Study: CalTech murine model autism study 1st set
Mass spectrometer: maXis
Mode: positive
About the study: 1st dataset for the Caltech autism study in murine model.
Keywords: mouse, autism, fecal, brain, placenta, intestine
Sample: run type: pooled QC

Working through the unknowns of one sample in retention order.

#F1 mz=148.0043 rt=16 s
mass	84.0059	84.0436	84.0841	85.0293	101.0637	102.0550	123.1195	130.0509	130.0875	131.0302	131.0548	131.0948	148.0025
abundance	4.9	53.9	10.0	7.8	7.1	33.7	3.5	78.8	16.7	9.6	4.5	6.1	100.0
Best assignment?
Ion formula probably C2H7NNaO3S+.

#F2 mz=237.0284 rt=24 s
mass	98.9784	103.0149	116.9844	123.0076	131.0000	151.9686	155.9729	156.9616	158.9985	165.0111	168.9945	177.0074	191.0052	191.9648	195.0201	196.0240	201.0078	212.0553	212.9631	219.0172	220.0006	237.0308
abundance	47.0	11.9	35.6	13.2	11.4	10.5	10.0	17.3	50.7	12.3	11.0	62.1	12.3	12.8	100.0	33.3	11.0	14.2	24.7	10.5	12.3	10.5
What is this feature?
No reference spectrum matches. Tentative formulas, best first: C5H9N4O5S+ (score 0.12, explains 51%). Losses from the precursor: NH3 to 220.0006, H2O to 219.0172, 2 H2O to 201.0078, C2H4O2 to 177.0074.

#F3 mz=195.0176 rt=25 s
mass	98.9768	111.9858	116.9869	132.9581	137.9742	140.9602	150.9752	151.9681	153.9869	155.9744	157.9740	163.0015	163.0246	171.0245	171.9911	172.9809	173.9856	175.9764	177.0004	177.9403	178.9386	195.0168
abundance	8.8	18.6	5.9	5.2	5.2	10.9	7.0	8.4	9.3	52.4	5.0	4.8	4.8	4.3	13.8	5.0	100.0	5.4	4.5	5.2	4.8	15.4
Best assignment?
Likely inorganic or metal-containing ion.

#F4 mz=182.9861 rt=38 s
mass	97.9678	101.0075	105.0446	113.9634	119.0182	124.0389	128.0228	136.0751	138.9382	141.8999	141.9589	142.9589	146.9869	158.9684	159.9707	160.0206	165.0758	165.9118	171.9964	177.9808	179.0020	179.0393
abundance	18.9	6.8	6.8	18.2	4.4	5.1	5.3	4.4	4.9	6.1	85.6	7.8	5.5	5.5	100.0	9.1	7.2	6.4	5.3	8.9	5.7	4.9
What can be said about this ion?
Likely inorganic or metal-containing ion.

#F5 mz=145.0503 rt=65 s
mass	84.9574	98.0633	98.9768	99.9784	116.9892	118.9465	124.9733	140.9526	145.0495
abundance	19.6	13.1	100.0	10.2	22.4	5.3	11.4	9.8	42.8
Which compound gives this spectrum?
Likely inorganic or metal-containing ion.

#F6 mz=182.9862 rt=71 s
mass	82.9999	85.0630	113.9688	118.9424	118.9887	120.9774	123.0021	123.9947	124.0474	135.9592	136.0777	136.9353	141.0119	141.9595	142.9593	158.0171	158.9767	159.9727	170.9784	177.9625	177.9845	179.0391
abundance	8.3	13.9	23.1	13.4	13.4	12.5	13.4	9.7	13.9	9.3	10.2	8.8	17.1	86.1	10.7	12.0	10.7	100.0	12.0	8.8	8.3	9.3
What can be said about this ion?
Likely inorganic or metal-containing ion. This scan alone may not settle the call.

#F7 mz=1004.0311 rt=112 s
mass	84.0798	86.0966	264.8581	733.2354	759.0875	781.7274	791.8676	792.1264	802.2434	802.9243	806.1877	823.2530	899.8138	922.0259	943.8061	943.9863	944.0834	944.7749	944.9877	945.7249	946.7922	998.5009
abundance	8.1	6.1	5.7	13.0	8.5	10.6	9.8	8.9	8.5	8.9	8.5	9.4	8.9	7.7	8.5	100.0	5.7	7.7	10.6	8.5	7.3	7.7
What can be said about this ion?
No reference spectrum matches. No confident formula.

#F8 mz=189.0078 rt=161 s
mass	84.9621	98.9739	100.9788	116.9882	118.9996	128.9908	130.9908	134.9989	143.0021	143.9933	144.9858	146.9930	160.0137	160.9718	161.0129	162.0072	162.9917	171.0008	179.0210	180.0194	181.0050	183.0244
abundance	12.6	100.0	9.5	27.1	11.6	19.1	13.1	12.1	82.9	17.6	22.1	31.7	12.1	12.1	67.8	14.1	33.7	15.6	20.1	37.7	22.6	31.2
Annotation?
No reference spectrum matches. No confident formula. Losses from the precursor: CO to 161.0129, CH2O2 to 143.0021.

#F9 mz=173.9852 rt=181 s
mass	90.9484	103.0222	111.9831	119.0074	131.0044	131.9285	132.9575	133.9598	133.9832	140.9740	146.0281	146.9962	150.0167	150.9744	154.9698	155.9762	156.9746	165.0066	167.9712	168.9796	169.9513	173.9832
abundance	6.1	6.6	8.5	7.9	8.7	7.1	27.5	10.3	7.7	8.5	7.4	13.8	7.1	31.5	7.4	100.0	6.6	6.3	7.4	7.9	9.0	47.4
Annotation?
Ion formula probably C5H4NO4S+.

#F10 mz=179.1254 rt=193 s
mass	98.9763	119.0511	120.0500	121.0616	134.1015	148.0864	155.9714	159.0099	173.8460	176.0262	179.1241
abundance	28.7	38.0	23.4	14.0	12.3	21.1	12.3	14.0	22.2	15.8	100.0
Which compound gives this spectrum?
Ion formula probably C11H16NO+. What was isolated is the M+1 isotope of that ion.

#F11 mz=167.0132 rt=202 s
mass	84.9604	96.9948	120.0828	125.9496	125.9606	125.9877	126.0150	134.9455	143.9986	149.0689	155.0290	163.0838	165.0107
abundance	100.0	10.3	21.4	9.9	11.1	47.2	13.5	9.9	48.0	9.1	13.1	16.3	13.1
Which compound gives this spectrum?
Likely inorganic or metal-containing ion. This scan alone may not settle the call.

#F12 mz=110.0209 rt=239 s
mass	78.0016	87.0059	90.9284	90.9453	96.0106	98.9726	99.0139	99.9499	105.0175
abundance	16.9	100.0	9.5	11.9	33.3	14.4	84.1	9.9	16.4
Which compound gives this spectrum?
Reads as magnesium adduct ion (MgC2H4N3O+). This scan alone may not settle the call.

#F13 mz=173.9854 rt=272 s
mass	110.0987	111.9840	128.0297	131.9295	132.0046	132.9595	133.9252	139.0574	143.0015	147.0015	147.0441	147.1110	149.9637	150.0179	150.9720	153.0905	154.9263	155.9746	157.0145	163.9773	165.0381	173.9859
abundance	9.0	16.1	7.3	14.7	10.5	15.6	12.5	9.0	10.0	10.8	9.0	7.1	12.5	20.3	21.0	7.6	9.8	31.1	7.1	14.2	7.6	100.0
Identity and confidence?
Ion formula probably C5H4NO4S+.

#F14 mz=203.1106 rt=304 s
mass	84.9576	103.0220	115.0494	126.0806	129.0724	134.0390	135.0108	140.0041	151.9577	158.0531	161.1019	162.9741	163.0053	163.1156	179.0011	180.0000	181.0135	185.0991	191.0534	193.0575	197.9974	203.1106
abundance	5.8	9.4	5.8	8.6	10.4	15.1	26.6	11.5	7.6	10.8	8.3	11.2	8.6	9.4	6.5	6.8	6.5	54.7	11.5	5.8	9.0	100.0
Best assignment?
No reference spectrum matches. No confident formula. Losses from the precursor: H2O to 185.0991, C2H7N to 158.0531.

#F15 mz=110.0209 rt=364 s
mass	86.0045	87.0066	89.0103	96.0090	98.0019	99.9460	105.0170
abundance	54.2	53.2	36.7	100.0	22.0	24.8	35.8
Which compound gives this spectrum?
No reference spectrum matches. No confident formula.

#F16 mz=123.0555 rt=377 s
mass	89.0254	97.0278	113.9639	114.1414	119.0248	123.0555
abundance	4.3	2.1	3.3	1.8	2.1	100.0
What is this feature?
Ion formula probably C6H7N2O+. This scan alone may not settle the call.

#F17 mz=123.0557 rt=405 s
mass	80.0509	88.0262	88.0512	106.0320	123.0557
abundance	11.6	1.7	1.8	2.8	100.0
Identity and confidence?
Ion formula probably C6H7N2O+. This scan alone may not settle the call.

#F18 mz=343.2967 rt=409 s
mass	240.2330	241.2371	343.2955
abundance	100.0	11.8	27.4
ion	C15H30NO+	-	C19H39N2O3+ (precursor)
Best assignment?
Composition C19H39N2O3+; not identified further. Class: Carboxylic acids and derivatives. This scan alone may not settle the call.

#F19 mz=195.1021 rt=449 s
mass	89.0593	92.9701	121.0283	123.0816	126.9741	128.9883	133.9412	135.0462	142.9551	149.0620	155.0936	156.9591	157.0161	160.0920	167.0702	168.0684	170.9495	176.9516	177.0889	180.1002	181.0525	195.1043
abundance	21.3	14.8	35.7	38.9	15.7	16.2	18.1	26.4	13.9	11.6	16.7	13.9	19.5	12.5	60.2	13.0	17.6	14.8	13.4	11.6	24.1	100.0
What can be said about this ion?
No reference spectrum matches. No confident formula. Losses from the precursor: C2H4 to 167.0702.

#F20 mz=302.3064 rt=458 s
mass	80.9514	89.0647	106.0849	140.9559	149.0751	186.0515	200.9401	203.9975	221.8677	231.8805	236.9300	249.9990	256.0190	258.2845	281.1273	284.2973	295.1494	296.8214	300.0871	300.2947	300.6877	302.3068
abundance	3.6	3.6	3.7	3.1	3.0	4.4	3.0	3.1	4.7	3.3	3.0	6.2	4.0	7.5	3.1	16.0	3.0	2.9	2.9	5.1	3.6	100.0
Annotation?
Ion formula probably C18H40NO2+.

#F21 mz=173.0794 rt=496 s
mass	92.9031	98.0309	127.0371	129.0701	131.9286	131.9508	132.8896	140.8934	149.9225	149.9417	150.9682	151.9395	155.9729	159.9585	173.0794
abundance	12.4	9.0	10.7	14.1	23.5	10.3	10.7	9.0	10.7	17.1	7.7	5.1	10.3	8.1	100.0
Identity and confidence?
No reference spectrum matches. No confident formula. Losses from the precursor: C2H6O to 127.0371.

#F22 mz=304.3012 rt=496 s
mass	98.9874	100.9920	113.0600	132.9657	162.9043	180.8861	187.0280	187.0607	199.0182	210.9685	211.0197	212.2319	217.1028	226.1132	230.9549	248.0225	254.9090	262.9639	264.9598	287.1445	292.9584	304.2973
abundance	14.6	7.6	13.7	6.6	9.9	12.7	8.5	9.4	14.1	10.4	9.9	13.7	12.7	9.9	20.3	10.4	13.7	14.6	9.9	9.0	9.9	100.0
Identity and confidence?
Ion formula probably C21H38N+. This scan alone may not settle the call. Some main peaks are unassigned, so the spectrum may be mixed.
